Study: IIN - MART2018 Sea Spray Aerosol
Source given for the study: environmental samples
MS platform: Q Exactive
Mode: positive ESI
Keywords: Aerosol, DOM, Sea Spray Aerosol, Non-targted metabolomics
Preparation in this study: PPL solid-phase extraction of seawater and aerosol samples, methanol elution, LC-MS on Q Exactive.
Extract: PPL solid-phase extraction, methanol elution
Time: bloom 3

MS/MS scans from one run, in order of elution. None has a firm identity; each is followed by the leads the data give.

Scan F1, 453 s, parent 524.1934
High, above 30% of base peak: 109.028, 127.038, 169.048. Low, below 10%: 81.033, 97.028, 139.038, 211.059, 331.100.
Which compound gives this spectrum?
Tentatively CC(=O)OCC(COC(C)=O)OC1OC(COC(C)=O)C(OC(C)=O)C(OC(C)=O)C1OC(C)=O or a related isomer (C21H30O14, [M+NH4]+). Likely class: Carboxylic acids and derivatives. (p = 0.52).
Assigned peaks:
  81.033 = C5H5O+
  97.028 = C5H5O2+
  109.028 = C6H5O2+
  127.038 = C6H7O3+
  139.038 = C7H7O3+
  169.048 = C8H9O4+
  211.059 = C10H11O5+
  331.100 = C14H19O9+ (loss of C7H15NO5)
Candidates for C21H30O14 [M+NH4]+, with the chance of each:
  CC(=O)OCC(COC(C)=O)OC1OC(COC(C)=O)C(OC(C)=O)C(OC(C)=O)C1OC(C)=O: 0.24
  CC(=O)OCC(COC1OC(COC(C)=O)C(OC(C)=O)C(OC(C)=O)C1OC(C)=O)OC(C)=O: 0.12
  other: 0.64

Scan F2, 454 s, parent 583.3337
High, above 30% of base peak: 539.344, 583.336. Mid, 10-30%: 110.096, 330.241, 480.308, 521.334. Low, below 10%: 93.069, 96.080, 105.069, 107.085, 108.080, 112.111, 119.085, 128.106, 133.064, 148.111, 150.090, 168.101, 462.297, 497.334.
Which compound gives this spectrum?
Likely formula C33H46N2O7 ([M+H]+, ion C33H47N2O7+). (p = 0.77).
Assigned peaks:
  93.069 = C7H9+
  96.080 = C6H10N+
  105.069 = C8H9+
  108.080 = C7H10N+
  110.096 = C7H12N+
  128.106 = C7H14NO+
  133.064 = C9H9O+
  148.111 = C10H14N+
  150.090 = C9H12NO+
  330.241 = C21H32NO2+
  462.297 = C30H40NO3+ (loss of C3H7NO4)
  480.308 = C30H42NO4+ (loss of C3H5NO3)
  497.334 = C30H45N2O4+ (loss of C3H2O3)
  521.334 = C32H45N2O4+ (loss of CH2O3)
  539.344 = C32H47N2O5+ (loss of CO2)
  583.336 = precursor

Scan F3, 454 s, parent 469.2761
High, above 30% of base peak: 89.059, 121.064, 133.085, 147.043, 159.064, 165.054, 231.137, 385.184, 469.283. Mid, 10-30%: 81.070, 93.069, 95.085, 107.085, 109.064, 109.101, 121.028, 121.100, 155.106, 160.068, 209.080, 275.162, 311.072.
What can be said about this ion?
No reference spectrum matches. Candidate ion formulas, none certain: C25H41O8+, score 0.85. If C25H41O8+: fragment formulas: 385.184 C19H29O8+, 275.162 C17H23O3+, 231.137 C15H19O2+, 209.080 C11H13O4+, 165.054 C9H9O3+, 159.064 C7H11O4+, 155.106 C9H15O2+, 147.043 C9H7O2+, 133.085 C6H13O3+, 121.100 C9H13+, 121.064 C8H9O+, 121.028 C7H5O2+, 109.101 C8H13+, 109.064 C7H9O+, 107.085 C8H11+, 95.085 C7H11+, 93.069 C7H9+, 89.059 C4H9O2+, 81.070 C6H9+.

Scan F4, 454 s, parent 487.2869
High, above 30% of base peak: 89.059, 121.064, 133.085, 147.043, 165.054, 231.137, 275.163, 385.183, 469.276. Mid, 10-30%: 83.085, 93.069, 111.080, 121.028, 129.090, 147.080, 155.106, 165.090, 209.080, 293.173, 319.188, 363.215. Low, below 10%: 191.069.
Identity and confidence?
Likely formula C25H42O9 ([M+H]+, ion C25H43O9+). (p = 0.86).
Assigned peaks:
  83.085 = C6H11+
  89.059 = C4H9O2+
  93.069 = C7H9+
  111.080 = C7H11O+
  121.028 = C7H5O2+
  121.064 = C8H9O+
  129.090 = C7H13O2+
  133.085 = C6H13O3+
  147.043 = C9H7O2+
  147.080 = C10H11O+
  155.106 = C9H15O2+
  165.054 = C9H9O3+
  165.090 = C10H13O2+
  191.069 = C11H11O3+
  209.080 = C11H13O4+
  231.137 = C15H19O2+
  293.173 = C17H25O4+ (loss of C8H18O5)
  385.183 = C19H29O8+ (loss of C6H14O)
  469.276 = C25H41O8+ (loss of H2O)

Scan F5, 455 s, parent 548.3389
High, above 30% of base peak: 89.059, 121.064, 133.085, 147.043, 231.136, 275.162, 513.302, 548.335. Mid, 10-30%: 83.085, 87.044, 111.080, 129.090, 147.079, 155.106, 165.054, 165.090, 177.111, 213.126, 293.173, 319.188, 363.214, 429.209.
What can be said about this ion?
Likely formula C27H46O10 ([M+NH4]+, ion C27H50NO10+). (p = 0.82).
Assigned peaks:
  83.085 = C6H11+
  87.044 = C4H7O2+
  89.059 = C4H9O2+
  111.080 = C7H11O+
  121.064 = C8H9O+
  129.090 = C7H13O2+
  133.085 = C6H13O3+
  147.043 = C9H7O2+
  147.079 = C10H11O+
  155.106 = C9H15O2+
  165.054 = C9H9O3+
  165.090 = C10H13O2+
  177.111 = C8H17O4+
  213.126 = C15H17O+
  231.136 = C15H19O2+
  275.162 = C17H23O3+
  293.173 = C17H25O4+
  513.302 = C27H45O9+ (loss of H2O + NH3)
  548.335 = precursor

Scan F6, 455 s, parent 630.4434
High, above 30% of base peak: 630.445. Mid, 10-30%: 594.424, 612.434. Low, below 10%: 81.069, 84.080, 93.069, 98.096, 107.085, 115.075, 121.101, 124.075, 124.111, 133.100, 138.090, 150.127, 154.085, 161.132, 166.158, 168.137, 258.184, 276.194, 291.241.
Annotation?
Likely formula C36H59N3O6 ([M+H]+, ion C36H60N3O6+). (p = 0.87).
Assigned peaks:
  81.069 = C6H9+
  84.080 = C5H10N+
  93.069 = C7H9+
  98.096 = C6H12N+
  107.085 = C8H11+
  115.075 = C6H11O2+
  121.101 = C9H13+
  124.075 = C7H10NO+
  124.111 = C8H14N+
  133.100 = C10H13+
  138.090 = C8H12NO+
  150.127 = C10H16N+
  154.085 = C8H12NO2+
  161.132 = C12H17+
  166.158 = C11H20N+
  168.137 = C10H18NO+
  258.184 = C17H24NO+
  276.194 = C17H26NO2+
  291.241 = C18H31N2O+
  594.424 = C36H56N3O4+ (loss of 2 H2O)
  612.434 = C36H58N3O5+ (loss of H2O)
  630.445 = precursor

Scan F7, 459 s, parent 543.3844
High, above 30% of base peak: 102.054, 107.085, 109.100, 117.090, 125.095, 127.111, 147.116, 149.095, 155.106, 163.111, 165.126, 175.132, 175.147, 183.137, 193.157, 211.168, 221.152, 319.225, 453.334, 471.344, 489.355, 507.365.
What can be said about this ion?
Likely formula C30H54O8 ([M+H]+, ion C30H55O8+). This scan alone may not settle the call. (p = 0.70).
Assigned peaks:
  107.085 = C8H11+
  109.100 = C8H13+
  117.090 = C6H13O2+
  125.095 = C8H13O+
  127.111 = C8H15O+
  147.116 = C11H15+
  149.095 = C10H13O+
  155.106 = C9H15O2+
  163.111 = C11H15O+
  165.126 = C11H17O+
  175.132 = C9H19O3+
  175.147 = C13H19+
  183.137 = C11H19O2+
  193.157 = C13H21O+
  211.168 = C13H23O2+
  221.152 = C14H21O2+
  453.334 = C30H45O3+ (loss of H10O5)
  471.344 = C30H47O4+ (loss of H8O4)
  489.355 = C30H49O5+ (loss of 3 H2O)
  507.365 = C30H51O6+ (loss of 2 H2O)

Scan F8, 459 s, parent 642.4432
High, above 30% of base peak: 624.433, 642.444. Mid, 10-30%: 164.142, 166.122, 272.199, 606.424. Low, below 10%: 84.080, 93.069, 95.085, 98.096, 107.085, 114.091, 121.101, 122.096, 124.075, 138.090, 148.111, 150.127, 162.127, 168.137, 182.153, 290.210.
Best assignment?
Best ion formula, uncertain: C37H60N3O6+. (p = 0.80).
Assigned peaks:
  84.080 = C5H10N+
  93.069 = C7H9+
  95.085 = C7H11+
  98.096 = C6H12N+
  107.085 = C8H11+
  114.091 = C6H12NO+
  121.101 = C9H13+
  122.096 = C8H12N+
  124.075 = C7H10NO+
  138.090 = C8H12NO+
  148.111 = C10H14N+
  150.127 = C10H16N+
  162.127 = C11H16N+
  164.142 = C11H18N+
  166.122 = C10H16NO+
  168.137 = C10H18NO+
  182.153 = C11H20NO+
  272.199 = C18H26NO+
  290.210 = C18H28NO2+
  606.424 = C37H56N3O4+ (loss of 2 H2O)
  624.433 = C37H58N3O5+ (loss of H2O)
  642.444 = precursor

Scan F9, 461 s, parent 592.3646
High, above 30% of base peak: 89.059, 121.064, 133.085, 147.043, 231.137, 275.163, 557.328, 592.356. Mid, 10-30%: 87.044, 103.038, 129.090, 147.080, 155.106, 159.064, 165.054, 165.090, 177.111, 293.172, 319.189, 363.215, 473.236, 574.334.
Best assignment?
Likely formula C29H50O11 ([M+NH4]+, ion C29H54NO11+). (p = 0.81).
Assigned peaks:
  87.044 = C4H7O2+
  89.059 = C4H9O2+
  103.038 = C4H7O3+
  121.064 = C8H9O+
  129.090 = C7H13O2+
  133.085 = C6H13O3+
  147.043 = C9H7O2+
  147.080 = C10H11O+
  155.106 = C9H15O2+
  159.064 = C7H11O4+
  165.054 = C9H9O3+
  165.090 = C10H13O2+
  177.111 = C8H17O4+
  231.137 = C15H19O2+
  275.163 = C17H23O3+
  293.172 = C17H25O4+
  319.189 = C19H27O4+
  557.328 = C29H49O10+ (loss of H2O + NH3)

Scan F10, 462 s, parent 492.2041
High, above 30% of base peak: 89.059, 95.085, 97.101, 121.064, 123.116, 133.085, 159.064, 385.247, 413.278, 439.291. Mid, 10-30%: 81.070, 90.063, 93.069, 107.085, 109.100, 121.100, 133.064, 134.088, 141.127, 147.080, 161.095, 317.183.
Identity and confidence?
Likely formula C21H30O12 ([M+NH4]+, ion C21H34NO12+). (p = 0.82).
Assigned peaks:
  81.070 = C6H9+
  89.059 = C4H9O2+
  93.069 = C7H9+
  95.085 = C7H11+
  97.101 = C7H13+
  107.085 = C8H11+
  109.100 = C8H13+
  121.064 = C8H9O+
  121.100 = C9H13+
  123.116 = C9H15+
  133.064 = C9H9O+
  133.085 = C6H13O3+
  141.127 = C9H17O+
  147.080 = C10H11O+
  159.064 = C7H11O4+
  161.095 = C11H13O+

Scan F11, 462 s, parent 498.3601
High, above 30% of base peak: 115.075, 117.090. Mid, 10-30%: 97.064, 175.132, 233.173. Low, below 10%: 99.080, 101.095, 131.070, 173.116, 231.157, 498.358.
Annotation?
Likely formula C24H48O9 ([M+NH4]+, ion C24H52NO9+). (p = 0.76).
Assigned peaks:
  97.064 = C6H9O+
  115.075 = C6H11O2+
  117.090 = C6H13O2+
  131.070 = C6H11O3+
  173.116 = C9H17O3+
  175.132 = C9H19O3+
  231.157 = C12H23O4+
  233.173 = C12H25O4+
  498.358 = precursor

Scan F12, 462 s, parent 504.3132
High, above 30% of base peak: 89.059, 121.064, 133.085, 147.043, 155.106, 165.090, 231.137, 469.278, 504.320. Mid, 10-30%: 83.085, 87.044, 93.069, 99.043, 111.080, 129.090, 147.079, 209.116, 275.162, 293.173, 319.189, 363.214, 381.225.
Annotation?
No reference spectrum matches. Candidate ion formulas, none certain: C25H46NO9+, score 0.88. If right, neutral C25H42O9, [M+NH4]+. If C25H46NO9+: fragment formulas: 469.278 C25H41O8+, 275.162 C17H23O3+, 231.137 C15H19O2+, 209.116 C12H17O3+, 165.090 C10H13O2+, 155.106 C9H15O2+, 147.079 C10H11O+, 147.043 C9H7O2+, 133.085 C6H13O3+, 129.090 C7H13O2+, 121.064 C8H9O+, 111.080 C7H11O+, 99.043 C5H7O2+, 93.069 C7H9+, 89.059 C4H9O2+, 87.044 C4H7O2+, 83.085 C6H11+.

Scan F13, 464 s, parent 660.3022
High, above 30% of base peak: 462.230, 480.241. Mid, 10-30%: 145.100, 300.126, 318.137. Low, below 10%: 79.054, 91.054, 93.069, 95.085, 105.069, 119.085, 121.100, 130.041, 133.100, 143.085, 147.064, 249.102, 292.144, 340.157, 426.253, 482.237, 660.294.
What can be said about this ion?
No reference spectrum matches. Candidate ion formulas, none certain: C31H52NO10P2+, score 0.19. Mass differences fit C6H12O6 to 480.241. Fragments with one fitting formula: 145.100 C11H13+, 143.085 C11H11+, 119.085 C9H11+, 105.069 C8H9+, 95.085 C7H11+, 93.069 C7H9+, 91.054 C7H7+, 79.054 C6H7+.

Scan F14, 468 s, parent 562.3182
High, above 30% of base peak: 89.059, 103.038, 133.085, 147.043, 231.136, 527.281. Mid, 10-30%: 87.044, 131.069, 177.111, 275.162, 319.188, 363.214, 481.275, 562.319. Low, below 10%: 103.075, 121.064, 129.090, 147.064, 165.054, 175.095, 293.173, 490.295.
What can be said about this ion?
Likely formula C27H44O11 ([M+NH4]+, ion C27H48NO11+). (p = 0.86).
Assigned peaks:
  87.044 = C4H7O2+
  89.059 = C4H9O2+
  103.038 = C4H7O3+
  103.075 = C5H11O2+
  121.064 = C8H9O+
  129.090 = C7H13O2+
  131.069 = C6H11O3+
  133.085 = C6H13O3+
  147.043 = C9H7O2+
  147.064 = C6H11O4+
  165.054 = C9H9O3+
  175.095 = C8H15O4+
  177.111 = C8H17O4+
  231.136 = C15H19O2+
  275.162 = C17H23O3+
  293.173 = C17H25O4+
  481.275 = C26H41O8+ (loss of CH7NO3)
  527.281 = C27H43O10+ (loss of H2O + NH3)
  562.319 = precursor

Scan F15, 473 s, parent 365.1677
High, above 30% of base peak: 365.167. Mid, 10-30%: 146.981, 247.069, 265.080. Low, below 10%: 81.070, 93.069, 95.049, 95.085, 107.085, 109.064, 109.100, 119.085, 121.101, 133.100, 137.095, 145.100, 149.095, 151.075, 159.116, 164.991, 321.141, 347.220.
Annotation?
Likely formula C14H31O7P ([M+Na]+, ion C14H31NaO7P+). Likely class: Organic phosphoric acids and derivatives. (p = 0.85).
Assigned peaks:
  81.070 = C6H9+
  93.069 = C7H9+
  95.049 = C6H7O+
  95.085 = C7H11+
  107.085 = C8H11+
  109.064 = C7H9O+
  109.100 = C8H13+
  119.085 = C9H11+
  121.101 = C9H13+
  133.100 = C10H13+
  137.095 = C9H13O+
  145.100 = C11H13+
  146.981 = C2H5NaO4P+
  149.095 = C10H13O+
  151.075 = C9H11O2+
  159.116 = C12H15+
  164.991 = C2H7NaO5P+
  247.069 = C8H17NaO5P+ (loss of C6H14O2)
  265.080 = C8H19NaO6P+ (loss of C6H12O)
  321.141 = C12H27NaO6P+ (loss of C2H4O)
  365.167 = precursor
Candidates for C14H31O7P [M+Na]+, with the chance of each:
  bis(2-butoxyethyl) 2-hydroxyethyl phosphate, CCCCOCCOP(=O)(OCCO)OCCOCCCC: 0.49
  other: 0.51

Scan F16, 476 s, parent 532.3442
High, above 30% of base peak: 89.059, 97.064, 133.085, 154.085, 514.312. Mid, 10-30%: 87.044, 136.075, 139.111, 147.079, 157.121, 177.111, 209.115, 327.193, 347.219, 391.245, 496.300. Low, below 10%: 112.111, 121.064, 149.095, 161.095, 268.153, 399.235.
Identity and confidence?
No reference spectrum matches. No confident formula. Fragments with one fitting formula: 157.121 C9H17O2+, 154.085 C8H12NO2+, 149.095 C10H13O+, 139.111 C9H15O+, 136.075 C8H10NO+, 133.085 C6H13O3+, 121.064 C8H9O+, 112.111 C7H14N+, 97.064 C6H9O+, 89.059 C4H9O2+, 87.044 C4H7O2+.

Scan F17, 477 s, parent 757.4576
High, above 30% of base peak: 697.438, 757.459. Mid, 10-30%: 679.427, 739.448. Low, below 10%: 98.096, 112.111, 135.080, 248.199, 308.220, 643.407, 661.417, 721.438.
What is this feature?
Likely formula C42H64N2O10 ([M+H]+, ion C42H65N2O10+). (p = 0.73).
Assigned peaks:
  98.096 = C6H12N+
  112.111 = C7H14N+
  248.199 = C16H26NO+
  643.407 = C40H55N2O5+ (loss of C2H10O5)
  661.417 = C40H57N2O6+ (loss of C2H8O4)
  679.427 = C40H59N2O7+ (loss of C2H6O3)
  697.438 = C40H61N2O8+ (loss of C2H4O2)
  721.438 = C42H61N2O8+ (loss of 2 H2O)
  739.448 = C42H63N2O9+ (loss of H2O)
  757.459 = precursor
Candidates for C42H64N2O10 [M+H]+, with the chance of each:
  CNCCNCC1(O)C2OC(=O)C=C2C2C(CC3(O)C2(C)CCC2C3(O)CC3CC(C(C)C4CCCC4)CCC4C(O)CCC2(C=O)C34OC(C)=O)C1O (in silico): 0.05
  CNCCNCC1(O)C2OC(=O)C=C2C2C(CC3(OC(C)=O)C2(C)CCC2C3(O)CC3CC(C(C)C4CCCC4)CCC4C(O)CCC2(C=O)C34O)C1O (in silico): 0.03
  CNCCNCC1(O)C2OC(=O)C=C2C2C(CC3(O)C2(C)CCC2C3(O)CC3CC(C(C)C4CCCC4)CCC4C(OC(C)=O)CCC2(C=O)C34O)C1O (in silico): 0.03
  other: 0.89

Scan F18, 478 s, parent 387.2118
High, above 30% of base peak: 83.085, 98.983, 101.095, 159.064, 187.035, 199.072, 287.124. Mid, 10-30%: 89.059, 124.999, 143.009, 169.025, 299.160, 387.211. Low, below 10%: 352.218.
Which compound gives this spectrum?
Likely formula C16H35O8P ([M+H]+, ion C16H36O8P+). Likely class: Organic phosphoric acids and derivatives. (p = 0.84).
Assigned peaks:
  83.085 = C6H11+
  89.059 = C4H9O2+
  98.983 = H4O4P+
  101.095 = C6H13O+
  124.999 = C2H6O4P+
  143.009 = C2H8O5P+
  159.064 = C7H11O4+
  169.025 = C4H10O5P+
  187.035 = C4H12O6P+
  199.072 = C6H16O5P+ (loss of C10H20O3)
  287.124 = C10H24O7P+ (loss of C6H12O)
  299.160 = C12H28O6P+ (loss of C4H8O2)
  387.211 = precursor
Candidates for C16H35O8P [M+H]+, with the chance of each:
  CCCCOCCOP(=O)(OCCOCCO)OCCOCCCC (in silico): 0.21
  other: 0.79

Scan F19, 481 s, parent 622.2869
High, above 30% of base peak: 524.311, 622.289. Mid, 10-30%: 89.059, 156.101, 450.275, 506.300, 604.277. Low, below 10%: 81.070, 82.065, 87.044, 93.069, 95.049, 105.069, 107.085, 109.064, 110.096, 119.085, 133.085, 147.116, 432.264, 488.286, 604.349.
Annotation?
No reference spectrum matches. Candidate ion formulas, none certain: C33H46NNaO7P+, score 0.21. Mass differences fit H2O to 604.277, H3PO4 to 524.311. Fragments with one fitting formula: 156.101 C8H14NO2+, 147.116 C11H15+, 133.085 C6H13O3+, 119.085 C9H11+, 110.096 C7H12N+, 109.064 C7H9O+, 107.085 C8H11+, 105.069 C8H9+, 95.049 C6H7O+, 93.069 C7H9+, 89.059 C4H9O2+, 87.044 C4H7O2+, 82.065 C5H8N+, 81.070 C6H9+.

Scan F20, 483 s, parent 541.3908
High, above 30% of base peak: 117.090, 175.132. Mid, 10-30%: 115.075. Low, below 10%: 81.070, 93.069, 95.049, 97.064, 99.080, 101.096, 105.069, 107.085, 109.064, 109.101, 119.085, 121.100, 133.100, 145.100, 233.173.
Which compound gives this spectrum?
Tentatively PPG (9), CC(O)COC(C)COC(C)COC(C)COC(C)COC(C)COC(C)COC(C)COC(C)CO (C27H56O10, [M+H]+). Likely class: Organooxygen compounds. (p = 0.64).
Assigned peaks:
  81.070 = C6H9+
  93.069 = C7H9+
  97.064 = C6H9O+
  99.080 = C6H11O+
  101.096 = C6H13O+
  115.075 = C6H11O2+
  117.090 = C6H13O2+
  175.132 = C9H19O3+
  233.173 = C12H25O4+
Candidates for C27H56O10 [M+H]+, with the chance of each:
  PPG (9), CC(O)COC(C)COC(C)COC(C)COC(C)COC(C)COC(C)COC(C)COC(C)CO: 0.64
  other: 0.36

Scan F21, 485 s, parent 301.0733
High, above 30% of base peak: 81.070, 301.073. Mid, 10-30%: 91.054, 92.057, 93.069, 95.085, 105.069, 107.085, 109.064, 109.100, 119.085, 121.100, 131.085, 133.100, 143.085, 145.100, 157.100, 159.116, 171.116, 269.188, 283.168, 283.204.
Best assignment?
Best ion formula, uncertain: C18H15NaOP+. This ion alone may not settle the call.

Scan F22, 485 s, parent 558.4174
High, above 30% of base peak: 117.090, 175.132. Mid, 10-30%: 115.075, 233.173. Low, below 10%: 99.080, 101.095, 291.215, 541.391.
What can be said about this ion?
Tentatively PPG (9), CC(O)COC(C)COC(C)COC(C)COC(C)COC(C)COC(C)COC(C)COC(C)CO (C27H56O10, [M+NH4]+). Likely class: Organooxygen compounds. (p = 0.67).
Assigned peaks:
  99.080 = C6H11O+
  101.095 = C6H13O+
  115.075 = C6H11O2+
  117.090 = C6H13O2+
  175.132 = C9H19O3+
  233.173 = C12H25O4+
Candidates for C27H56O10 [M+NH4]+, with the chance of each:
  PPG (9), CC(O)COC(C)COC(C)COC(C)COC(C)COC(C)COC(C)COC(C)COC(C)CO: 0.67
  other: 0.33
